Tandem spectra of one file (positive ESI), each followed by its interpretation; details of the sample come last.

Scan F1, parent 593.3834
67.055, 66 = C5H7+
69.071, 25 = C5H9+
74.097, 30
79.055, 21 = C6H7+
81.070, 100 = C6H9+
93.070, 32 = C7H9+
95.086, 95 = C7H11+
107.086, 30 = C8H11+
109.101, 45 = C8H13+
121.101, 36
123.117, 22
133.101, 21
135.117, 26
147.117, 21
Assignment: Tentative composition C37H53O6+. This ion alone may not settle the call. Estimated probability 0.72. RT 532 s.

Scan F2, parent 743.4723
69.034, 18 = C4H5O+
71.050, 7 = C4H7O+
74.097, 52
81.070, 45 = C6H9+
95.086, 11 = C7H11+
97.029, 100 = C5H5O2+
99.081, 30 = C6H11O+
107.086, 11 = C8H11+
109.101, 17 = C8H13+
121.101, 9
127.112, 9 = C8H15O+
133.101, 8
185.081, 10 = C9H13O4+
295.242, 22 = C22H31+
Assignment: Tentative composition C43H67O10+. Estimated probability 0.57. RT 547 s.

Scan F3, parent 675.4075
74.097, 76
81.070, 17 = C6H9+
93.070, 12 = C7H9+
95.086, 22 = C7H11+
107.086, 14 = C8H11+
109.101, 17 = C8H13+
119.086, 9 = C9H11+
121.101, 14
123.080, 9 = C8H11O+
133.101, 12
135.117, 9
145.101, 9
173.132, 9
675.408, 100 = C36H60NaO10+ (precursor)
Assignment: Tentative composition C36H60NaO10+. This ion alone may not settle the call. Estimated probability 0.72. RT 526 s.

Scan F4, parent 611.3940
67.055, 54 = C5H7+
69.071, 35 = C5H9+
74.097, 56
81.070, 98 = C6H9+
93.070, 44 = C7H9+
95.086, 100 = C7H11+
107.086, 54 = C8H11+
109.101, 69 = C8H13+
119.086, 39 = C9H11+
121.101, 52
123.117, 40
133.101, 48
147.117, 39
171.117, 35
Assignment: Tentative composition C37H55O7+. Estimated probability 0.78. RT 534 s.

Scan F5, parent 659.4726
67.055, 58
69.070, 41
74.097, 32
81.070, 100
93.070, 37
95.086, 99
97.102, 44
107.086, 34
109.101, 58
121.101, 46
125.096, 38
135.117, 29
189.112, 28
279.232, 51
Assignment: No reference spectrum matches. Formula: undetermined. Small ions: 125.096 C8H13O+, 109.101 C8H13+, 107.086 C8H11+, 97.102 C7H13+, 95.086 C7H11+, 93.070 C7H9+, 81.070 C6H9+. RT 542 s.

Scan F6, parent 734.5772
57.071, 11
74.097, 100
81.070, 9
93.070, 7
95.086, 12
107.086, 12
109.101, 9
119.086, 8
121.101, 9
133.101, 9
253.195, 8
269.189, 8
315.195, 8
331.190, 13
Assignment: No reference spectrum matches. Formula: undetermined. Small ions: 119.086 C9H11+, 109.101 C8H13+, 107.086 C8H11+, 95.086 C7H11+, 93.070 C7H9+, 81.070 C6H9+, 74.097 C4H12N+. RT 528 s.

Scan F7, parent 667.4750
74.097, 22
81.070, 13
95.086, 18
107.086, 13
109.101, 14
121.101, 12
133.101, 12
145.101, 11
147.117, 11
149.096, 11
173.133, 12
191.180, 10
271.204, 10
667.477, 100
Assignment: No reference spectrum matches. Formula: undetermined. Small ions: 109.101 C8H13+, 107.086 C8H11+, 95.086 C7H11+, 81.070 C6H9+. RT 541 s.

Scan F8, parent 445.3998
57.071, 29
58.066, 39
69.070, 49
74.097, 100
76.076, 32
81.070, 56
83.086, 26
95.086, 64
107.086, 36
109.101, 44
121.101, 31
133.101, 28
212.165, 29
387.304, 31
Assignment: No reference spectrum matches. Formula: undetermined. Small ions: 109.101 C8H13+, 107.086 C8H11+, 95.086 C7H11+, 83.086 C6H11+, 81.070 C6H9+, 76.076 C3H10NO+. RT 542 s.

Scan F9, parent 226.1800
55.055, 5 = C4H7+ (loss of C9H17NO2)
57.034, 4 = C3H5O+ (loss of C10H19NO)
58.066, 78 = C3H8N+ (loss of C10H16O2)
67.055, 14 = C5H7+ (loss of C8H17NO2)
81.070, 26 = C6H9+ (loss of C7H15NO2)
95.086, 5 = C7H11+ (loss of C6H13NO2)
123.117, 4
133.101, 4
145.101, 4
147.080, 5
171.081, 8
171.117, 7
183.117, 5
226.180, 100 = C13H24NO2+ (precursor)
Assignment: C13H24NO2+; most likely C13H23NO2 as [M+H]+. No structure assigned. Estimated probability 0.84. RT 537 s.

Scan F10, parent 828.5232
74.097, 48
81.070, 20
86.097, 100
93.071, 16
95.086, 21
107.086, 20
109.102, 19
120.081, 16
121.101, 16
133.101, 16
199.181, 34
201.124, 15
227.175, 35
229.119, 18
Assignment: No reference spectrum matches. Formula: undetermined. Small ions: 120.081 C8H10N+, 109.102 C8H13+, 107.086 C8H11+, 95.086 C7H11+, 86.097 C5H12N+. Commonly read as 120.081 (phenylalanine immonium), 86.097 (leucine or isoleucine immonium), though other structures fit. RT 533 s.

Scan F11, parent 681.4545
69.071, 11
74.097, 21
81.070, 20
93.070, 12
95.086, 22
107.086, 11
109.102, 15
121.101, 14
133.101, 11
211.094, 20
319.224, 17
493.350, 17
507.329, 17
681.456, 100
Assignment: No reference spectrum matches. Formula: undetermined. Small ions: 109.102 C8H13+, 107.086 C8H11+, 95.086 C7H11+, 93.070 C7H9+, 81.070 C6H9+. RT 542 s.

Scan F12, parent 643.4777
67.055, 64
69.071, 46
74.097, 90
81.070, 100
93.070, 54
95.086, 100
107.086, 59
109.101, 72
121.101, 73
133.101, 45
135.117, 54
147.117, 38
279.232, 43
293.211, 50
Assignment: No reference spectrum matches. Formula: undetermined. Small ions: 109.101 C8H13+, 107.086 C8H11+, 95.086 C7H11+, 93.070 C7H9+, 81.070 C6H9+, 74.097 C4H12N+. RT 529 s.

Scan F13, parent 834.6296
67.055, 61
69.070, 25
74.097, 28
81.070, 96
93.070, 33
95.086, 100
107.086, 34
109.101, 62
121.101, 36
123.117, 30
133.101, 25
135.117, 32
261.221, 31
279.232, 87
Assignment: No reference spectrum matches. Formula: undetermined. Small ions: 109.101 C8H13+, 107.086 C8H11+, 95.086 C7H11+, 93.070 C7H9+, 81.070 C6H9+, 74.097 C4H12N+. RT 546 s.

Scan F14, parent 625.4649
67.055, 19 = C5H7+
69.070, 11 = C5H9+
81.070, 30 = C6H9+
93.070, 14 = C7H9+
95.086, 30 = C7H11+
107.086, 13 = C8H11+
109.101, 19 = C8H13+
119.086, 8 = C9H11+
121.101, 16
123.117, 8
133.101, 9
135.117, 12
147.117, 8
625.465, 100 = C34H66NaO8+ (precursor)
Assignment: C34H66NaO8+; most likely C34H66O8 as [M+Na]+. No structure assigned. Class: Fatty Acyls. This ion alone may not settle the call. Estimated probability 0.86. RT 547 s.

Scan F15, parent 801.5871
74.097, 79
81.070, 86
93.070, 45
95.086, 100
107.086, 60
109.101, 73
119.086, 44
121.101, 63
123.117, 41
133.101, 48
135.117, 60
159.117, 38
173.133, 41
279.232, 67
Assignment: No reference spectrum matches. Formula: undetermined. Small ions: 119.086 C9H11+, 109.101 C8H13+, 107.086 C8H11+, 95.086 C7H11+, 93.070 C7H9+, 81.070 C6H9+, 74.097 C4H12N+. RT 540 s.

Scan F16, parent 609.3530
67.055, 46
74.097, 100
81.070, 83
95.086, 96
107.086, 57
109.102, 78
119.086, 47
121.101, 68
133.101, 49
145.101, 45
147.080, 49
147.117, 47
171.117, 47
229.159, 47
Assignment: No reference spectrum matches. Formula: undetermined. Small ions: 119.086 C9H11+, 109.102 C8H13+, 107.086 C8H11+, 95.086 C7H11+, 81.070 C6H9+. RT 531 s.

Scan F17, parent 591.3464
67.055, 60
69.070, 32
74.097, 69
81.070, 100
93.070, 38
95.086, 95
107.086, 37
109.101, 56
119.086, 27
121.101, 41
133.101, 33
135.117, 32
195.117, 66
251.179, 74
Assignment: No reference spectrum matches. Candidate ion formulas, none certain: C32H51N2O6S+, score 0.13. Small ions: 119.086 C9H11+, 109.101 C8H13+, 107.086 C8H11+, 95.086 C7H11+, 93.070 C7H9+, 81.070 C6H9+, 74.097 C4H12N+. RT 536 s.

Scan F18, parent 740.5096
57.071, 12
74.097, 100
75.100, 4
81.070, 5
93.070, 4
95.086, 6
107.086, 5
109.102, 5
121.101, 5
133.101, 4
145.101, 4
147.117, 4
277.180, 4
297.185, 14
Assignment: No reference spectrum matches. Formula: undetermined. Small ions: 109.102 C8H13+, 107.086 C8H11+, 95.086 C7H11+. RT 531 s.

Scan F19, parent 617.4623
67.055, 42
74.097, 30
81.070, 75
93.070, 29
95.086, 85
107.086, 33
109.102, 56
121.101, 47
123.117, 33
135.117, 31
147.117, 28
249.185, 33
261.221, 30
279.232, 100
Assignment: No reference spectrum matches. Formula: undetermined. Small ions: 109.102 C8H13+, 107.086 C8H11+, 95.086 C7H11+, 93.070 C7H9+, 81.070 C6H9+. RT 531 s.

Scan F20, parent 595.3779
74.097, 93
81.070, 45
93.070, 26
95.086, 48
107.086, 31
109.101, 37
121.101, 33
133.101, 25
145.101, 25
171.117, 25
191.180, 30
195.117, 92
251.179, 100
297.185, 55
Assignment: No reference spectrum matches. Formula: undetermined. Small ions: 109.101 C8H13+, 107.086 C8H11+, 95.086 C7H11+, 93.070 C7H9+, 81.070 C6H9+. RT 531 s.

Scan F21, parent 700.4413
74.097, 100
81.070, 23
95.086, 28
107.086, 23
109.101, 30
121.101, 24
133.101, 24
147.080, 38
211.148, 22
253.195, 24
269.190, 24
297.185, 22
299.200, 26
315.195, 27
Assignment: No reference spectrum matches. Formula: undetermined. Small ions: 109.101 C8H13+, 107.086 C8H11+, 95.086 C7H11+, 81.070 C6H9+. RT 539 s.

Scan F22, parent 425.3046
57.071, 21 = C4H9+
69.070, 100 = C5H9+
81.070, 35 = C6H9+
83.086, 39 = C6H11+
93.070, 20 = C7H9+
95.086, 43 = C7H11+
107.086, 25 = C8H11+
109.101, 25 = C8H13+
119.086, 20 = C9H11+
121.101, 23
133.101, 18
161.132, 17 = C12H17+
407.292, 28
425.301, 18 = C28H41O3+ (precursor)
Assignment: Ion formula C28H41O3+; adduct and structure open. Class: Steroids and steroid derivatives. A better scan would help confirm this. Estimated probability 0.98. RT 545 s.

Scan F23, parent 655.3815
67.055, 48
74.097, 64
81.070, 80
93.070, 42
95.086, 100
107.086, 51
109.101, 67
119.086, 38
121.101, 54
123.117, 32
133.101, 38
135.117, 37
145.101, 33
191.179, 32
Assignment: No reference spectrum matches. Formula: undetermined. Small ions: 119.086 C9H11+, 109.101 C8H13+, 107.086 C8H11+, 95.086 C7H11+, 93.070 C7H9+, 81.070 C6H9+. RT 536 s.

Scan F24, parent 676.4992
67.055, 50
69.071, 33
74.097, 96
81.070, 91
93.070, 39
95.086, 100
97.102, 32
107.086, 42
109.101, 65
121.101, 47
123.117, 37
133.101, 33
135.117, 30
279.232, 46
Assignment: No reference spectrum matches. Candidate ion formulas, none certain: C36H70NO10+, score 0.53. Under C36H70NO10+: assigned ions: 279.232 C18H31O2+, 109.101 C8H13+, 107.086 C8H11+, 97.102 C7H13+, 95.086 C7H11+, 93.070 C7H9+, 81.070 C6H9+, 69.071 C5H9+, 67.055 C5H7+. RT 542 s.

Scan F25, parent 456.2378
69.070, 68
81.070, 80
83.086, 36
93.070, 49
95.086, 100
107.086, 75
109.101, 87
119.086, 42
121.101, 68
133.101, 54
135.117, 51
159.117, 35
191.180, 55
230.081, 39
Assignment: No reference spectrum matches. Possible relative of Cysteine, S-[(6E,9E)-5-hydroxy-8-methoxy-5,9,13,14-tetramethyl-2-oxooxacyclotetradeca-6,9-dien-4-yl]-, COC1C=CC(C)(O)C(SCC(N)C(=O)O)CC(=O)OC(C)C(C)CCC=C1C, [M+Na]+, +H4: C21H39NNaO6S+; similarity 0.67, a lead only. Candidate ion formulas, none certain: C26H34NO6+, score 0.85. Under C26H34NO6+: main product ions: 230.081 C13H12NO3+, 191.180 C14H23+, 119.086 C9H11+, 109.101 C8H13+, 107.086 C8H11+, 95.086 C7H11+, 93.070 C7H9+, 83.086 C6H11+, 81.070 C6H9+, 69.070 C5H9+. RT 530 s.

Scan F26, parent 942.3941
74.097, 65 = C4H12N+
81.070, 31 = C6H9+
93.070, 27 = C7H9+
95.086, 36 = C7H11+
105.070, 28 = C8H9+
107.086, 33 = C8H11+
109.101, 32 = C8H13+
121.101, 27
194.079, 60 = C8H13NNaO3+
195.063, 59 = C8H12NaO4+
280.115, 45 = C12H19NNaO5+
281.099, 100
366.153, 25 = C16H25NNaO7+
367.134, 55
Assignment: Tentative composition C42H65NNaO21+. This ion alone may not settle the call. Estimated probability 0.79. RT 534 s.

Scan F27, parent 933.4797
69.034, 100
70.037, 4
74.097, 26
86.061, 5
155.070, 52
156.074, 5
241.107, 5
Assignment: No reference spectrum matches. Formula: undetermined. Small ions: 155.070 C8H11O3+, 86.061 C4H8NO+. RT 541 s.

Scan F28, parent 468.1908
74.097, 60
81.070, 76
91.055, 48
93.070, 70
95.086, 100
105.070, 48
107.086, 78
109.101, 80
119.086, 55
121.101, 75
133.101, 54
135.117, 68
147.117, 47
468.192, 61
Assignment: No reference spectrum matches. Formula: undetermined. Small ions: 119.086 C9H11+, 109.101 C8H13+, 107.086 C8H11+, 105.070 C8H9+, 95.086 C7H11+, 93.070 C7H9+, 91.055 C7H7+, 81.070 C6H9+, 74.097 C4H12N+. Commonly read as 91.055 (benzyl or tropylium), though other structures fit. RT 527 s.

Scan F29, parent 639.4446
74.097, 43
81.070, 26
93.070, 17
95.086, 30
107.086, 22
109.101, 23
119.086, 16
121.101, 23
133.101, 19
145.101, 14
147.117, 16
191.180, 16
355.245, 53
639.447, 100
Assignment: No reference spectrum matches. Formula: undetermined. Small ions: 119.086 C9H11+, 109.101 C8H13+, 107.086 C8H11+, 95.086 C7H11+, 93.070 C7H9+, 81.070 C6H9+. RT 532 s.

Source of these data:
Source given for the study: environmental samples
Mass spectrometer: Q Exactive HF
Preparation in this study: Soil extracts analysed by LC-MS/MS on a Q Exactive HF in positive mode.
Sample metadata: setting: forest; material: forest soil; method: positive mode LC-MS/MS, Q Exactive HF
Project: Tuebingen Forest Soil Meta-Metabolome
Tags: Soil, Meta-Metabolome
